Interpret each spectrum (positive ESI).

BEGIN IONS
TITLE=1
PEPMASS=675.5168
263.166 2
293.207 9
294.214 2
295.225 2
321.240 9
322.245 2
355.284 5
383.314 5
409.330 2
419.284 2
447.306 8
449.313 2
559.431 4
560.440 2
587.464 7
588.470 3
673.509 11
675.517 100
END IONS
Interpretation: Composition C39H72NaO7+; not identified further. Likely class: Glycerolipids. RT 11.6 min.
Peaks: 293.207: C16H30NaO3+ | 295.225: C18H31O3+ | 355.284: C21H39O4+ | 383.314: C23H43O4+ | 409.330: C25H45O4+ | 447.306: C25H44NaO5+ | 559.431: C33H60NaO5+

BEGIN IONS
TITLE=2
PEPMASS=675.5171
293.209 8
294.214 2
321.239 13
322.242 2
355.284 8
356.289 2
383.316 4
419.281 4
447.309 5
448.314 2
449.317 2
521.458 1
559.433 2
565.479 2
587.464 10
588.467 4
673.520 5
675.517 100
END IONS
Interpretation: Ion formula probably C39H72NaO7+. RT 11.6 min.
Peaks: 293.209: C16H30NaO3+ | 321.239: C18H34NaO3+ | 355.284: C21H39O4+ | 383.316: C23H43O4+ | 447.309: C25H44NaO5+ | 559.433: C33H60NaO5+ | 675.517: C39H72NaO7+ (precursor)

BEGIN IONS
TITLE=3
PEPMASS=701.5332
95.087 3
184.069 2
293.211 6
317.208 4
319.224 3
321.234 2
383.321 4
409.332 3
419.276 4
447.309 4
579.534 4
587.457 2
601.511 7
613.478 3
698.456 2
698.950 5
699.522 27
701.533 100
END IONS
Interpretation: Ion formula probably C41H74NaO7+. A better scan would help confirm this. RT 11.6 min.

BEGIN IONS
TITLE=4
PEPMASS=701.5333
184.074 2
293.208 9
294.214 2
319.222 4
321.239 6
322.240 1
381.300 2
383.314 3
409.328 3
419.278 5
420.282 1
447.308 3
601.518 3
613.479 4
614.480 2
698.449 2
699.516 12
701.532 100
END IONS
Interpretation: Ion formula probably C41H74NaO7+. A better scan would help confirm this. RT 11.6 min.
Peaks: 293.208: C16H30NaO3+ | 319.222: C18H32NaO3+ | 321.239: C18H34NaO3+ | 381.300: C23H41O4+ | 383.314: C23H43O4+ | 419.278: C25H39O5+ | 601.518: C39H69O4+ | 701.532: C41H74NaO7+ (precursor)

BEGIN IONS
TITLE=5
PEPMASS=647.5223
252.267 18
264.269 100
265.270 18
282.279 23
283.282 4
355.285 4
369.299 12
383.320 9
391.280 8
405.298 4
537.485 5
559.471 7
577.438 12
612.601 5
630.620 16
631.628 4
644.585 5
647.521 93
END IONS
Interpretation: Composition C38H72NaO6+; not identified further. A better scan would help confirm this. Some main peaks are unassigned, so the spectrum may be mixed. RT 11.7 min.

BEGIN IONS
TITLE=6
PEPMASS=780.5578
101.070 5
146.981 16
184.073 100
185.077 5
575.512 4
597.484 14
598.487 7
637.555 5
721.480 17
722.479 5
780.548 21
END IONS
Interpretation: Ion formula probably C44H79NO8P+. A better scan would help confirm this. RT 11.7 min.
Peaks: 575.512: C34H72O4P+ | 637.555: C43H73O3+ | 721.480: C41H70O8P+ (C3H9N lost) | 780.548: C44H79NO8P+ (precursor)

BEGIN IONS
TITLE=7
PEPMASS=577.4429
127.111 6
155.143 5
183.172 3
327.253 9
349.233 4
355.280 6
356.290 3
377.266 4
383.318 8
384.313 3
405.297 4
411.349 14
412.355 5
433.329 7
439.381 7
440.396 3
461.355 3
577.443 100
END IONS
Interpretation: Composition C33H62NaO6+; not identified further. Likely class: Glycerolipids. RT 11.7 min.
Peaks: 127.111: C8H15O+ | 155.143: C10H19O+ | 327.253: C19H35O4+ | 349.233: C19H34NaO4+ | 355.280: C19H40NaO4+ | 377.266: C21H38NaO4+ | 405.297: C23H42NaO4+ | 433.329: C25H46NaO4+ | 577.443: C33H62NaO6+ (precursor)

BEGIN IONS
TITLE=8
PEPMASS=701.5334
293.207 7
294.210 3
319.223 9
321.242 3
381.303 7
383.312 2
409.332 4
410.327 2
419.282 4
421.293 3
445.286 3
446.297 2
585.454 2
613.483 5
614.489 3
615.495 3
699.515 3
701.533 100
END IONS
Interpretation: Ion formula probably C41H74NaO7+. RT 11.7 min.

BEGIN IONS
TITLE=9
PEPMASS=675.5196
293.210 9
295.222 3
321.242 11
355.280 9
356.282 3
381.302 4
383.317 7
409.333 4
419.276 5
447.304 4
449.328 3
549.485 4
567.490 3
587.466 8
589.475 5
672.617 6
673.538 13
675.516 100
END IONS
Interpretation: Ion formula probably C39H72NaO7+. A better scan would help confirm this. RT 11.7 min.

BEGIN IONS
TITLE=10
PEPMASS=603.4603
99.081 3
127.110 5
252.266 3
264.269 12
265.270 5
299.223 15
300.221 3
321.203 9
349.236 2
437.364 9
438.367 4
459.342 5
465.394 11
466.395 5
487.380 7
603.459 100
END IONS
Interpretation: Ion formula probably C35H64NaO6+. A better scan would help confirm this. RT 11.8 min.

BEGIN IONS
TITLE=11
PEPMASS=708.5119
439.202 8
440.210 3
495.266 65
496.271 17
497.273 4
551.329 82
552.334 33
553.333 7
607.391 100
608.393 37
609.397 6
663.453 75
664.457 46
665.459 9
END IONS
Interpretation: Precursor loses C2H7N to 663.453. Tentative formulas, best first: C44H71NO4P+ (score 0.13, explains 74%). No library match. RT 11.8 min.

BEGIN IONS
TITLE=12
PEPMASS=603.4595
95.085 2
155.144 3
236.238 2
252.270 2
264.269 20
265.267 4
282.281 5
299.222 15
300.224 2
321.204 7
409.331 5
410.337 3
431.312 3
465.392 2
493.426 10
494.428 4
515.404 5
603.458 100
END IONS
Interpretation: Composition C35H64NaO6+; not identified further. A better scan would help confirm this. RT 11.8 min.

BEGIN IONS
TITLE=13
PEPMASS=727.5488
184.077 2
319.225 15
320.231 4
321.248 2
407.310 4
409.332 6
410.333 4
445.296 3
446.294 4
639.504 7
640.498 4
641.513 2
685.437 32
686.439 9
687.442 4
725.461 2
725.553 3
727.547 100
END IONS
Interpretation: Ion formula probably C43H76NaO7+. RT 11.9 min.

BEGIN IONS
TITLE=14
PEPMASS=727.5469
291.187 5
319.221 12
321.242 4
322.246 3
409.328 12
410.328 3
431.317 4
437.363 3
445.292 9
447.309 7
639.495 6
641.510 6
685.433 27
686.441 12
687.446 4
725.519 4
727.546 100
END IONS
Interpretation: Ion formula probably C43H76NaO7+. RT 11.9 min.

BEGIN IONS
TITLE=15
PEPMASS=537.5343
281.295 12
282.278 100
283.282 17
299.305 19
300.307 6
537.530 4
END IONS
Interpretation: [M+H]+ of C34H68N2O2; a weak lead is N-[2-(hexadecanoylamino)ethyl]hexadecanamide, CCCCCCCCCCCCCCCC(=O)NCCNC(=O)CCCCCCCCCCCCCCC or something close to it. Likely class: Fatty Acyls. RT 12.0 min.
Peaks: 281.295: C18H37N2+ | 282.278: C18H36NO+ | 299.305: C18H39N2O+ | 537.530: C34H69N2O2+ (precursor)
Structure candidates for C34H68N2O2 [M+H]+, most likely first: N-[2-(hexadecanoylamino)ethyl]hexadecanamide, CCCCCCCCCCCCCCCC(=O)NCCNC(=O)CCCCCCCCCCCCCCC: 0.68 | something else: 0.32

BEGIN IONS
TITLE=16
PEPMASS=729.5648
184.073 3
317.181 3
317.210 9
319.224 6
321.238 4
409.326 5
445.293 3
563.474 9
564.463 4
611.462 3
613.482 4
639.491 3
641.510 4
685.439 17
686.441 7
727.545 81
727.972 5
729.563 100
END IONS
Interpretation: Ion formula probably C43H78NaO7+. A better scan would help confirm this. RT 12.0 min.

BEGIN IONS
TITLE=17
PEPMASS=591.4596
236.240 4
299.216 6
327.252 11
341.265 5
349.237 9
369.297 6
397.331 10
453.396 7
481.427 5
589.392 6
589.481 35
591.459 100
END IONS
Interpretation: Ion formula probably C34H64NaO6+. RT 12.0 min.

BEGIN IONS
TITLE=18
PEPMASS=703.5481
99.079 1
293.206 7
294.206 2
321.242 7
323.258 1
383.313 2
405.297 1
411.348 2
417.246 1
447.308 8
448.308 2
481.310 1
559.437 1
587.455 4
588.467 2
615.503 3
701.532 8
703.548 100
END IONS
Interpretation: Ion formula probably C41H76NaO7+. RT 12.1 min.

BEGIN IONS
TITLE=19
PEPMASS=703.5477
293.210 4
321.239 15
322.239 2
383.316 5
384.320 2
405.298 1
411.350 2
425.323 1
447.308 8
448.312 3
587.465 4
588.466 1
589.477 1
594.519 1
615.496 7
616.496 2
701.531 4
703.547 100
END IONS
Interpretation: Ion formula probably C41H76NaO7+. RT 12.2 min.
Peaks: 293.210: C18H29O3+ | 321.239: C18H34NaO3+ | 383.316: C23H43O4+ | 447.308: C25H44NaO5+ | 589.477: C35H66NaO5+ | 703.547: C41H76NaO7+ (precursor)

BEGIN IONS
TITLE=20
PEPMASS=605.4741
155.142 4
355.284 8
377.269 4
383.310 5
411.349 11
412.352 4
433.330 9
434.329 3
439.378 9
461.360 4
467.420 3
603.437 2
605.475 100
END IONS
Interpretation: Composition C35H66NaO6+; not identified further. RT 12.3 min.

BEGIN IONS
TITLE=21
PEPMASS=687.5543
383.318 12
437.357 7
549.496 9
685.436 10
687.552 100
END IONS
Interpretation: Ion formula probably C41H76NaO6+. RT 12.4 min.

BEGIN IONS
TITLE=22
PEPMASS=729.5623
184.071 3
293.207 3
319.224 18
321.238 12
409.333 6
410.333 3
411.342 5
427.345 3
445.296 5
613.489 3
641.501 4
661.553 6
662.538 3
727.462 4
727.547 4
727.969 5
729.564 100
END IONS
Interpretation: Ion formula probably C43H78NaO7+. RT 12.4 min.
Peaks: 293.207: C16H30NaO3+ | 319.224: C18H32NaO3+ | 321.238: C18H34NaO3+ | 411.342: C23H48NaO4+ | 729.564: C43H78NaO7+ (precursor)

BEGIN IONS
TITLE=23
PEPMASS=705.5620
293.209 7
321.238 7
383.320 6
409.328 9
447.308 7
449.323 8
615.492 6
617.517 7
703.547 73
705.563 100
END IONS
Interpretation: Ion formula probably C41H78NaO7+. A better scan would help confirm this. RT 12.4 min.

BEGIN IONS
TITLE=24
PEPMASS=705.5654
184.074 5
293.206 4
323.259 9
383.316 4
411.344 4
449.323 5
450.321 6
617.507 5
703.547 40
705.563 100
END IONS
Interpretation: Ion formula probably C41H78NaO7+. RT 12.4 min.

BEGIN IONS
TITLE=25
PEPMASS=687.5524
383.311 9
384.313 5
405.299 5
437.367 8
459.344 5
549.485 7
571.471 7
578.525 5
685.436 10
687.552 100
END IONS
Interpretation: Ion formula probably C41H76NaO6+. Likely class: Glycerolipids. RT 12.4 min.
Peaks: 383.311: C21H44NaO4+ | 405.299: C25H41O4+ | 459.344: C27H48NaO4+ | 687.552: C41H76NaO6+ (precursor)

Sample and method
Source given for the study: food metagenome
Instrument: maXis
Study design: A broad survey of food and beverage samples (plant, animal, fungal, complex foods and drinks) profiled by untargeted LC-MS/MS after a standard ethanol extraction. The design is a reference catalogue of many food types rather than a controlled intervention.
Run details: extract: ethanol-water (19:1); method: C18 reverse phase UHPLC, ESI positive, Bruker maXis impact HD; food category: food_source_plant; material: Cake_or_cupcake_NS_as_to_type; setting: solid material, frozen
Dataset: GFOP - Food - Beverage - Data set 1
